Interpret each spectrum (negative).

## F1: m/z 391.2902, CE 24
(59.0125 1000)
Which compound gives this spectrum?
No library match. Formula candidates: C21H43O4S- 0.16. Retention time: 7.3 min.

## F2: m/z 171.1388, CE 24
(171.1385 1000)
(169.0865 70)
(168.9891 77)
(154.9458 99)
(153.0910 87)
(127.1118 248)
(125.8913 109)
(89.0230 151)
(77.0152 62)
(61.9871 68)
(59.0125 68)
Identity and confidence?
Ion formula C10H19O2-; adduct and structure open. This scan alone may not settle the call. The spectrum may be mixed. Retention time: 7.6 min.

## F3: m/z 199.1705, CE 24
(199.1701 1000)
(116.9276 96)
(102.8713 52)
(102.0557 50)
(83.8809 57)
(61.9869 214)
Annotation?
Best ion formula, uncertain: C12H23O2-. Retention time: 7.2 min.

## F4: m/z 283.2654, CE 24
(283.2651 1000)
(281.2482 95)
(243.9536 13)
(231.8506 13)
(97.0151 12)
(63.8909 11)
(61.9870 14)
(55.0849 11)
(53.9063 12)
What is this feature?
Ion formula C18H35O2-; adduct and structure open. This scan alone may not settle the call. Retention time: 7.4 min.

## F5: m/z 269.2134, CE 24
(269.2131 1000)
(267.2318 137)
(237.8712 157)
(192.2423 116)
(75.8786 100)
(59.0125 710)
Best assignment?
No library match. Formula candidates: C16H29O3- 0.40. The spectrum may be mixed. Retention time: 7.4 min.

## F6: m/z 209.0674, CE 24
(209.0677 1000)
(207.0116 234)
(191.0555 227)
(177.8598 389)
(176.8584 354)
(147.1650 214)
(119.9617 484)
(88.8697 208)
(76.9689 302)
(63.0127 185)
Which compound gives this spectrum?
Likely inorganic or metal-containing ion. Retention time: 7.7 min.

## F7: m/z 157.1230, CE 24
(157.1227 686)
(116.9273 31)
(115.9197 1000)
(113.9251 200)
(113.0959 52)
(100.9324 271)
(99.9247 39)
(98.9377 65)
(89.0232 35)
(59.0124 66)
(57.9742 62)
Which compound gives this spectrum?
Best ion formula, uncertain: C9H17O2-. Some main peaks are unassigned, so the spectrum may be mixed. The spectrum may be mixed. Retention time: 7.7 min.

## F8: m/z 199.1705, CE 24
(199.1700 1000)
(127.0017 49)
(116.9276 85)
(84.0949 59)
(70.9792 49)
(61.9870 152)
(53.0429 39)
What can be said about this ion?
Best ion formula, uncertain: C12H23O2-. Retention time: 7.6 min.

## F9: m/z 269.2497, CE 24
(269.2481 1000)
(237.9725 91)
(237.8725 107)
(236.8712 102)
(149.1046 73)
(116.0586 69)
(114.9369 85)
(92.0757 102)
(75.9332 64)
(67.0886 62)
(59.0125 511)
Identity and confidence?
Best ion formula, uncertain: C17H33O2-. The spectrum may be mixed. Retention time: 7.3 min.

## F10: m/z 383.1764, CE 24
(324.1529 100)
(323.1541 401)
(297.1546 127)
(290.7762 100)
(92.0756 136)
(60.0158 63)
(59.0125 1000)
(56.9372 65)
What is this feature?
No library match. Formula candidates: C22H24FN2O3- 0.14. Mass differences fit C2H4O2 to 323.1541. Retention time: 7.6 min.

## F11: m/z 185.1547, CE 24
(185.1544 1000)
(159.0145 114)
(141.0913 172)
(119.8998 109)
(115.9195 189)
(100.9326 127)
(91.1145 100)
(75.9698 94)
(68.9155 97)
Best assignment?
Best ion formula, uncertain: C11H21O2-. This scan alone may not settle the call. Retention time: 7.3 min.

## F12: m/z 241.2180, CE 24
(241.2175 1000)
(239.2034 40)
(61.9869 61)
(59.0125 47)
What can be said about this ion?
Best ion formula, uncertain: C15H29O2-. This scan alone may not settle the call. Retention time: 7.6 min.

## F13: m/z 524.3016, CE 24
(437.2687 830) [C21H42O7P- (loss of C3H5NO2)]
(360.8027 316)
(245.2201 338)
(152.9955 1000) [C3H6O5P-]
Best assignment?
Tentatively the lipid LPS 18:0 (C24H48NO9P, [M-H]-). Retention time: 7.5 min.

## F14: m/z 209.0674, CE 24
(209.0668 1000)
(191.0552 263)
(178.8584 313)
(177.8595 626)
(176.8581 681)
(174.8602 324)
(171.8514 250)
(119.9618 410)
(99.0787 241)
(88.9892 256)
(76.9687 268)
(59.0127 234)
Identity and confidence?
Likely inorganic or metal-containing ion. The spectrum may be mixed. Retention time: 7.3 min.

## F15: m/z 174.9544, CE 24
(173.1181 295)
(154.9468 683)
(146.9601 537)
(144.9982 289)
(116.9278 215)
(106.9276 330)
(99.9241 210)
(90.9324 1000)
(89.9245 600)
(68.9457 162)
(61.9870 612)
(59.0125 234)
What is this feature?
Likely inorganic or metal-containing ion. Retention time: 7.2 min.

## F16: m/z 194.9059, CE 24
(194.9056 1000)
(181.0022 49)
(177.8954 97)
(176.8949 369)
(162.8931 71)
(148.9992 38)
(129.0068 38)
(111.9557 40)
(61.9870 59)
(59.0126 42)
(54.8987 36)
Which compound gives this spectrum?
Likely inorganic or metal-containing ion. Retention time: 7.4 min.

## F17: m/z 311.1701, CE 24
(311.1695 1000) [C17H27O3S- (precursor)]
(245.5461 12)
(183.0125 16) [C8H7O3S-]
What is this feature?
Best ion formula, uncertain: C17H27O3S-. This scan alone may not settle the call. Retention time: 7.5 min.
Possible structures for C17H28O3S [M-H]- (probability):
- C11-LAS, CCCCCCC(CCCC)c1ccc(S(=O)(=O)O)cc1 (0.17)
- 4-undecan-3-ylbenzenesulfonic acid, CCCCCCCCC(CC)c1ccc(S(=O)(=O)O)cc1 (0.05)
- other (0.78)

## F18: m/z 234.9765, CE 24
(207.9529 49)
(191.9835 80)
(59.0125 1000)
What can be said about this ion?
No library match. Formula candidates: C6H4ClN2O6- 0.14. Retention time: 7.2 min.

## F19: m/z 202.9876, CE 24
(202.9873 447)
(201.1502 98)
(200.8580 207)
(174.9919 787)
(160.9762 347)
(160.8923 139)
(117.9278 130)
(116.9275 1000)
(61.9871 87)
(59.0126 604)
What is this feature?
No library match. Formula: undetermined. Mass differences fit CO to 174.9919, C2H2O to 160.9762. Retention time: 7.3 min.

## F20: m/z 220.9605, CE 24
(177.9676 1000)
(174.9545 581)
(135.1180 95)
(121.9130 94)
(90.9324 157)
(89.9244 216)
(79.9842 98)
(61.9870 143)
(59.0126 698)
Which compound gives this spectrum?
Likely inorganic or metal-containing ion. Retention time: 7.4 min.

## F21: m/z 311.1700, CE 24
(311.1696 1000) [C17H27O3S- (precursor)]
(301.3297 10)
(183.0121 12) [C8H7O3S-]
Identity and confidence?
Best ion formula, uncertain: C17H27O3S-. This scan alone may not settle the call. Retention time: 7.6 min.
Possible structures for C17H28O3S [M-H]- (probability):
- C11-LAS, CCCCCCC(CCCC)c1ccc(S(=O)(=O)O)cc1 (0.17)
- 4-undecan-3-ylbenzenesulfonic acid, CCCCCCCCC(CC)c1ccc(S(=O)(=O)O)cc1 (0.05)
- other (0.78)

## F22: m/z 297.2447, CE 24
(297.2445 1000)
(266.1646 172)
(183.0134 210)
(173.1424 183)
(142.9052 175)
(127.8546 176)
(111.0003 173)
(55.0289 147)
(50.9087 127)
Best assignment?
Best ion formula, uncertain: C18H33O3-. This scan alone may not settle the call. The spectrum may be mixed. Retention time: 7.6 min.

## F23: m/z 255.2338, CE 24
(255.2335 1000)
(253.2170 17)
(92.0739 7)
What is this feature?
Likely formula C16H32O2 ([M-H]-, ion C16H31O2-). Retention time: 7.3 min.

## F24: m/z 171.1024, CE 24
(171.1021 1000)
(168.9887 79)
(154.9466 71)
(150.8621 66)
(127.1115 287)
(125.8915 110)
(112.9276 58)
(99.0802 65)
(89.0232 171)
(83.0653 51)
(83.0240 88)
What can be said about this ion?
Best ion formula, uncertain: C9H15O3-. This scan alone may not settle the call. The spectrum may be mixed. Retention time: 7.7 min.

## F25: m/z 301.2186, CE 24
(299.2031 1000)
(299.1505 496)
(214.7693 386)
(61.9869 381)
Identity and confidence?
Ion formula C20H29O2-; adduct and structure open. This scan alone may not settle the call. Retention time: 7.3 min.

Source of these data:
Source: Homo sapiens
Instrument: Thermo Q Exactive Orbitrap
Sample: material: cultured cells; strain: K562; genotype: IFITM3 overexpression; chromatography: Reversed phase; ACQUITY UPLC HSS T3 (150 x 2.1mm,1.8um); group: K562 Oe-IFITM3
Data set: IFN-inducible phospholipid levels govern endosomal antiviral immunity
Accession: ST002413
